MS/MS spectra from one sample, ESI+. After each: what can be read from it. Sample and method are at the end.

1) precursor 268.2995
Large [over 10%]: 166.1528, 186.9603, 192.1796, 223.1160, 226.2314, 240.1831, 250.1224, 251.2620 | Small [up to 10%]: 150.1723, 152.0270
Tentative composition C18H38N+. Much of the strong signal is not assigned to this ion. RT = 1378 s

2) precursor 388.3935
Large [over 10%]: 119.0854 [C9H11+], 268.2995 [C18H38N+], 388.3933 [C27H50N+ (precursor)]
Ion C27H50N+, likely [M]+ of C27H50N; structure open. Class: Benzene and substituted derivatives. (p = 0.83). RT = 1407 s.
Ranked candidates for C27H50N [M]+: 30% (4-ethylphenyl)methyl-hexadecyl-dimethylazanium, CCCCCCCCCCCCCCCC[N+](C)(C)Cc1ccc(CC)cc1; 70% not listed

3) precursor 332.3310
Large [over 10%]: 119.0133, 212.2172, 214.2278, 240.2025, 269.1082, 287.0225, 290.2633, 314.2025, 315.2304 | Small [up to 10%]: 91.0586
Ion formula C23H42N+; adduct and structure open. This scan alone may not settle the call. RT = 1426 s

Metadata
Species: Mus musculus
MS platform: LTQ Orbitrap Velos Pro
Method: lipidomics LC-MS/MS positive mode, LTQ Orbitrap Velos Pro
Material: lung
Time: 1 days
Dataset: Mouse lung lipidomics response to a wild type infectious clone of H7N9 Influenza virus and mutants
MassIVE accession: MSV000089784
